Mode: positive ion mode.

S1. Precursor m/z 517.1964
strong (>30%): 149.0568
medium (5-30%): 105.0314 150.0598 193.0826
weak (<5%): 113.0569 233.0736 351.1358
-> Tentative formulas, best first: C25H35NaO8P+ 0.09. It comes off at 387 s.

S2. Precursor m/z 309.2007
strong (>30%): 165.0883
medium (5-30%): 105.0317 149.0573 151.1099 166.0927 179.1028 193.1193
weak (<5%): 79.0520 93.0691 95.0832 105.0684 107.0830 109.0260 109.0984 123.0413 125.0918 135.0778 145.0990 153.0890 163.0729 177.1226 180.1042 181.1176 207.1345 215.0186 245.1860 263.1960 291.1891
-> Tentative formulas, best first: C13H29N2O6+ 0.16. It comes off at 388 s.

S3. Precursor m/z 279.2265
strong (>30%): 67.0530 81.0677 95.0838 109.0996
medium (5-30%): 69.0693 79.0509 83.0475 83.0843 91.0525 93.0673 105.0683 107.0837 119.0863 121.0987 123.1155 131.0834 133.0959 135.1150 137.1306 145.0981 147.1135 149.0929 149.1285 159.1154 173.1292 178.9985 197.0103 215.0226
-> Small ions: 133.0959 C5H13N2O2+, 83.0843 C6H11+, 69.0693 C5H9+. It comes off at 394 s.

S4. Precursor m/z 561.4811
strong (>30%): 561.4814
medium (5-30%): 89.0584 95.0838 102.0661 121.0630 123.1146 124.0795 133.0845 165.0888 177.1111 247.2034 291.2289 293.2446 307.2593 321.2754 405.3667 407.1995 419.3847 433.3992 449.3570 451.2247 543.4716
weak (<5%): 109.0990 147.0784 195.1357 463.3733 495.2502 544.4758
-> Best ion formula, uncertain: C36H65O4+. This scan alone may not settle the call. Estimated probability 0.88. It comes off at 413 s.
Annotated peaks: m/z 95.0838 C7H11+ | m/z 247.2034 C17H27O+ | m/z 291.2289 C19H31O2+ | m/z 293.2446 C19H33O2+ | m/z 321.2754 C21H37O2+ | m/z 419.3847 C28H51O2+ | m/z 463.3733 C29H51O4+ (C7H14 lost) | m/z 543.4716 C36H63O3+ (H2O lost)

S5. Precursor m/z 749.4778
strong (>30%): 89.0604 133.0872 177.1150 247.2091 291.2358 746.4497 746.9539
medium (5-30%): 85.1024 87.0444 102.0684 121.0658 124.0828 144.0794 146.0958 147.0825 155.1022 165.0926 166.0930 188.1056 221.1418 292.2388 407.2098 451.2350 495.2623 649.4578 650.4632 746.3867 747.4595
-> Small ions: 89.0604 C4H9O2+, 87.0444 C4H7O2+, 85.1024 C6H13+. It comes off at 415 s.

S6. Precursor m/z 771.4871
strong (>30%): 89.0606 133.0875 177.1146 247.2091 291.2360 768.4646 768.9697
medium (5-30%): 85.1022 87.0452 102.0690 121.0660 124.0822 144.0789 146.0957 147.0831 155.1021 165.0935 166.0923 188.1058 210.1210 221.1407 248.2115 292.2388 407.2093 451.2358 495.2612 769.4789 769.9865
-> Small ions: 89.0606 C4H9O2+, 87.0452 C4H7O2+, 85.1022 C6H13+. It comes off at 415 s.

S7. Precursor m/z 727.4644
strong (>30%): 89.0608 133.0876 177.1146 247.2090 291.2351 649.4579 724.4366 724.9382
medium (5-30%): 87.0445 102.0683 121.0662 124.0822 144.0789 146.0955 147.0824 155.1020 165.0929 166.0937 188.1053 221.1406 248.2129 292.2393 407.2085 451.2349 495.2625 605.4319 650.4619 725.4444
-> Small ions: 89.0608 C4H9O2+, 87.0445 C4H7O2+. It comes off at 415 s.

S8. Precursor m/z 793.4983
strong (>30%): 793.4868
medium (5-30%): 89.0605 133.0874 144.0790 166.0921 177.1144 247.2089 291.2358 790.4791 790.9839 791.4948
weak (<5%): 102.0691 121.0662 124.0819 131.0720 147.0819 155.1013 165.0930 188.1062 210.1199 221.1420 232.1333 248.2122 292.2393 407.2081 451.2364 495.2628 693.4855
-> Small ions: 89.0605 C4H9O2+. It comes off at 416 s.

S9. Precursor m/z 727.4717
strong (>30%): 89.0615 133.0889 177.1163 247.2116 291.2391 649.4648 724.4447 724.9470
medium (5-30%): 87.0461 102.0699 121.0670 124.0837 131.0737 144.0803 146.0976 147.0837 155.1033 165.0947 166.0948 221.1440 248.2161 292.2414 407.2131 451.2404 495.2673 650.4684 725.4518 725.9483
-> Small ions: 89.0615 C4H9O2+, 87.0461 C4H7O2+. It comes off at 416 s.

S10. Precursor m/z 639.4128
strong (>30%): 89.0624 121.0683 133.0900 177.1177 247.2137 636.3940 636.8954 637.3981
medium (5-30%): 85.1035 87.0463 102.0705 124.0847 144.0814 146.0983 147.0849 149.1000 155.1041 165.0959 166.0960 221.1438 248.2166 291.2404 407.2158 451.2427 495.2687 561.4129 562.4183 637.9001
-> Best ion formula, uncertain: C33H60NaO10+. This scan alone may not settle the call. It comes off at 419 s.

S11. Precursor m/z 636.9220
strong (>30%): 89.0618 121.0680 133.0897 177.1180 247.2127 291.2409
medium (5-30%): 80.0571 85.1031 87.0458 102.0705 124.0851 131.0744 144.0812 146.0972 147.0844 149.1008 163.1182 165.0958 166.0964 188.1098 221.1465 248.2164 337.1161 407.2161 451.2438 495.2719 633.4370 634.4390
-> Small ions: 87.0458 C4H7O2+, 85.1031 C6H13+. It comes off at 420 s.

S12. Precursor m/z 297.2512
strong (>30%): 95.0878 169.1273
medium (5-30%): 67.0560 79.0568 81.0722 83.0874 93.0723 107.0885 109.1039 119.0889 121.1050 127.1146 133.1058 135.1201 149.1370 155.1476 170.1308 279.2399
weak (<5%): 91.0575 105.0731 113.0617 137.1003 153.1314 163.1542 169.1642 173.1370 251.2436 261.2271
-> Small ions: 83.0874 C6H11+, 67.0560 C5H7+. It comes off at 421 s.

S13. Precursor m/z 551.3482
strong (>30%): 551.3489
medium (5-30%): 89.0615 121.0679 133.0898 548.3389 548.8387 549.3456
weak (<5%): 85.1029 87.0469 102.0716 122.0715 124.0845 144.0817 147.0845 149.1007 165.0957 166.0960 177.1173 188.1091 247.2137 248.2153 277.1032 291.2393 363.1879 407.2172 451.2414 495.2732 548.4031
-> Small ions: 89.0615 C4H9O2+, 85.1029 C6H13+. It comes off at 424 s.

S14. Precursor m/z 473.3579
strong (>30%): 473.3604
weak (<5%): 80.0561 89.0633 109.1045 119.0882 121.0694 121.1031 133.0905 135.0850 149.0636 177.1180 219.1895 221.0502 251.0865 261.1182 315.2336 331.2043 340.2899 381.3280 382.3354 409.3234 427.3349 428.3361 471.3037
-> Best ion formula, uncertain: C30H49O4+. This scan alone may not settle the call. It comes off at 428 s.

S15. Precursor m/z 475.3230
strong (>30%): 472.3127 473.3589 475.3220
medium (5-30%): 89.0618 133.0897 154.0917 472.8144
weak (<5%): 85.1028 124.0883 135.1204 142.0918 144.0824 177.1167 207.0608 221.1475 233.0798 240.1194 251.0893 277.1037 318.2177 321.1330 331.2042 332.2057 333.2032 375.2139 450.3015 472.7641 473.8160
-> Best ion formula, uncertain: C27H43N2O5+. This spectrum alone may not be enough to confirm it. Much of the strong signal is not assigned to this ion. It comes off at 435 s.

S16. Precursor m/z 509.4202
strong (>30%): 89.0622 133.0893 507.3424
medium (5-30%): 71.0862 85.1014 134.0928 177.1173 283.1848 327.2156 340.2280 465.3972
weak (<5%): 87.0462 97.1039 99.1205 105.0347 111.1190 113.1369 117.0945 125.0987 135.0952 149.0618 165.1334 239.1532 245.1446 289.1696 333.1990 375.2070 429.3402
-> Small ions: 85.1014 C6H13+, 71.0862 C5H11+. It comes off at 436 s.

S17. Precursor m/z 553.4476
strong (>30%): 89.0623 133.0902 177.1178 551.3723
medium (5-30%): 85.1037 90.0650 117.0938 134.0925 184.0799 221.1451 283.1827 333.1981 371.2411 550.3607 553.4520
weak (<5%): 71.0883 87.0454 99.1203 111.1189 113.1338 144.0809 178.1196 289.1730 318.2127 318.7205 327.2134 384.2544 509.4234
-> Best ion formula, uncertain: C28H61N2O8+. Another ion of the same compound would help confirm this. Much of the strong signal is not assigned to this ion. It comes off at 436 s.

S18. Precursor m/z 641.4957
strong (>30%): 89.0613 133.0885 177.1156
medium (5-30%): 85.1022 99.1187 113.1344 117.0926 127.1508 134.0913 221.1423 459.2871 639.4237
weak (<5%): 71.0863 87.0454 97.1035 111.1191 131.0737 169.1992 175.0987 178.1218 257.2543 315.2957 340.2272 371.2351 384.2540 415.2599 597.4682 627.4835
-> Small ions: 113.1344 C8H17+, 99.1187 C7H15+, 89.0613 C4H9O2+, 85.1022 C6H13+. It comes off at 438 s.

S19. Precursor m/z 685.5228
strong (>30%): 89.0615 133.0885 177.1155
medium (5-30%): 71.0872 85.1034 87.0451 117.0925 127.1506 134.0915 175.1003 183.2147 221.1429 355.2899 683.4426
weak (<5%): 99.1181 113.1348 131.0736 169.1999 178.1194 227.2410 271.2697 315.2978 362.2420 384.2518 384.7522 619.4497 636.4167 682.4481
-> Small ions: 89.0615 C4H9O2+, 87.0451 C4H7O2+, 71.0872 C5H11+. It comes off at 438 s.

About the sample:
Species: Homo sapiens
MS platform: maXis
Preparation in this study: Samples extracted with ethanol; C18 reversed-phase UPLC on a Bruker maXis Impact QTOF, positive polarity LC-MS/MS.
Clinical group: healthy late preterm infant
Method: C18 RP-UPLC maXis Impact positive mode
Material: feces
